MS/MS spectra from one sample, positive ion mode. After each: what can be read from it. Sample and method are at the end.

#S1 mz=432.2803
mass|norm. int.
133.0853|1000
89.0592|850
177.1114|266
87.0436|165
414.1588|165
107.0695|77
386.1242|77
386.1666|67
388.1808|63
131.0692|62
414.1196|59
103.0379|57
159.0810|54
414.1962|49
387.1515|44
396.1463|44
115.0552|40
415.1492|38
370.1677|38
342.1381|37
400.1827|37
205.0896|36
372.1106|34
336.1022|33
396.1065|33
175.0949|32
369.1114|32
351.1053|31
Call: [M+NH4]+ of C18H38O10, probably Nonaethylene glycol, OCCOCCOCCOCCOCCOCCOCCOCCOCCO. Confidence 0.83. Eluted at 191 s.
Structure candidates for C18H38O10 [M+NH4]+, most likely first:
  Nonaethylene glycol, OCCOCCOCCOCCOCCOCCOCCOCCOCCO 0.83
  none of these 0.17
Peak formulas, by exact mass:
  177.1114 C8H17O4+ from *CCOCCOCCOCCO
  131.0692 C6H11O3+
  107.0695 C4H11O3+ from *OCCOCCO
  103.0379 C4H7O3+
  89.0592 C4H9O2+ from *CCOCCO
  87.0436 C4H7O2+

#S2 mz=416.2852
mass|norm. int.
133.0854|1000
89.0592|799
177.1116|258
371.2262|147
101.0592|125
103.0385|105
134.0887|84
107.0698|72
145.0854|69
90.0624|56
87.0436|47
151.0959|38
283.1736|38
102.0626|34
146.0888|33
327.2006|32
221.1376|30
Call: C18H42NO9+; most likely C18H38O9 as [M+NH4]+. No structure assigned. Confidence 0.82. Eluted at 200 s.
Structure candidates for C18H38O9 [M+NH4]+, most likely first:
  3,6,9,12,15,18,21,24-octaoxahexacosan-1-ol, CCOCCOCCOCCOCCOCCOCCOCCOCCO 0.41
  none of these 0.59
Peak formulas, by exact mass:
  371.2262 C16H35O9+
  177.1116 C8H17O4+
  145.0854 C7H13O3+
  107.0698 C4H11O3+
  103.0385 C4H7O3+
  101.0592 C5H9O2+
  89.0592 C4H9O2+
  87.0436 C4H7O2+

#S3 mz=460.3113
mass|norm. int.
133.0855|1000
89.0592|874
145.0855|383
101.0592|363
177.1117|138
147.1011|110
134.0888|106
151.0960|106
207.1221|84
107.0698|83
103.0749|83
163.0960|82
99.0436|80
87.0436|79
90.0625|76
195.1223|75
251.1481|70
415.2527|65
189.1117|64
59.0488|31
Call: C20H46NO10+; most likely C20H42O10 as [M+NH4]+. No structure assigned. Confidence 0.78. Eluted at 201 s.
Peak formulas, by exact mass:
  415.2527 C18H39O10+
  251.1481 C11H23O6+
  207.1221 C9H19O5+
  195.1223 C8H19O5+
  189.1117 C9H17O4+
  177.1117 C8H17O4+
  163.0960 C7H15O4+
  151.0960 C6H15O4+
  147.1011 C7H15O3+
  145.0855 C7H13O3+
  107.0698 C4H11O3+
  103.0749 C5H11O2+
  101.0592 C5H9O2+
  99.0436 C5H7O2+
  89.0592 C4H9O2+
  87.0436 C4H7O2+

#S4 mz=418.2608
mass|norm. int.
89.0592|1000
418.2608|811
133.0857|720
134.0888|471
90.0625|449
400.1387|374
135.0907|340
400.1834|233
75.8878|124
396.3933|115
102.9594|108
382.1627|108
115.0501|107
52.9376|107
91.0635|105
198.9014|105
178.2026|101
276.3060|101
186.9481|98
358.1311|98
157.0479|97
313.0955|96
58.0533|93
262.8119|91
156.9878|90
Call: Low-mass fragments fit 135.0907 C8H11N2+, 115.0501 C4H7N2O2+, 89.0592 C4H9O2+. Eluted at 209 s.

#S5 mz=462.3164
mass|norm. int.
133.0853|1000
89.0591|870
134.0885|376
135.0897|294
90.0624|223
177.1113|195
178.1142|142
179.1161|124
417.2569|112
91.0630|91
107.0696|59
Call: Ion formula probably C20H46NO10+. The selected precursor is its M+2 isotope peak. Confidence 0.59. Eluted at 207 s.

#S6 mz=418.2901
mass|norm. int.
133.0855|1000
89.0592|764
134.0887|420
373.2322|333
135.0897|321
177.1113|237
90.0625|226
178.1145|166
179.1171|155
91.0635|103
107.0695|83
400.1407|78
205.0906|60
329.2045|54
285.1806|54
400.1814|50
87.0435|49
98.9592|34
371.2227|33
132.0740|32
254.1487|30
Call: Low-mass fragments fit 107.0695 C4H11O3+, 89.0592 C4H9O2+. Eluted at 193 s.

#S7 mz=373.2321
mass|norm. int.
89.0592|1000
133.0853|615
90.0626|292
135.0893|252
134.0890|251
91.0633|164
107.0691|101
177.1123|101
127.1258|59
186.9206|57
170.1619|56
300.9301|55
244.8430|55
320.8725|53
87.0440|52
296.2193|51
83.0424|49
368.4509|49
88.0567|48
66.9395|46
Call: Low-mass fragments fit 89.0592 C4H9O2+, 87.0440 C4H7O2+. Eluted at 193 s.

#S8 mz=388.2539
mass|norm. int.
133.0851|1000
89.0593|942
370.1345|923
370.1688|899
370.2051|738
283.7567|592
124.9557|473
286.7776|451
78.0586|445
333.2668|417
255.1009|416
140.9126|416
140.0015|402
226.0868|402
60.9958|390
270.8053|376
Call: [M+NH4]+ of C16H34O9, probably Octaethylene glycol, OCCOCCOCCOCCOCCOCCOCCOCCO. Eluted at 202 s.

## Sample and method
Source given for the study: environmental samples
Acquired on: LTQ Orbitrap Elite
Preparation in this study: Water extracted by PPL solid-phase extraction; aerosol collected on quartz fiber filters and extracted; LC-MS/MS in positive mode on LTQ Orbitrap Elite.
Sample metadata: material: seawater or river water; setting: surf zone; extract: PPL solid-phase extraction; latitude and longitude as deposited: 32.87 N, 117.26 W; method: LC-MS/MS positive mode, LTQ Orbitrap Elite
Title: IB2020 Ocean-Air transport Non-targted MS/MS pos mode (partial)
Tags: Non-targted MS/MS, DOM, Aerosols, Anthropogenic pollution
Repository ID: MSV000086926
